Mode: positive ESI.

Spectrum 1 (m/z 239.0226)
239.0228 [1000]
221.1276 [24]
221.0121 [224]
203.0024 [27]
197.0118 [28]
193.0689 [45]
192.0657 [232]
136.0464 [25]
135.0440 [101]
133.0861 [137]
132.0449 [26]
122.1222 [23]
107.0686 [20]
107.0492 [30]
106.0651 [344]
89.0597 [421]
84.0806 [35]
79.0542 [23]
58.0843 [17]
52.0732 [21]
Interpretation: Neutral losses: H2O to 221.0121. By mass alone: 107.0492 C7H7O+, 106.0651 C7H8N+, 89.0597 C4H9O2+, 79.0542 C6H7+. Possible markers: 89.0597 (polyethylene glycol unit). Observed at 1.4 min.

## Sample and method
Sample origin: Homo sapiens
Acquired on: Q Exactive
Study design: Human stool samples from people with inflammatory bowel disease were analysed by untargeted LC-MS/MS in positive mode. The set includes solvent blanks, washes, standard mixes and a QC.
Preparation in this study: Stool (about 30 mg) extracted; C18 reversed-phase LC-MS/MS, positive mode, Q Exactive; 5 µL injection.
Material: feces
Clinical group: inflammatory bowel disease
Method: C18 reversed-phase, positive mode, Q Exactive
Data set: SEED - Hyperbaric
Repository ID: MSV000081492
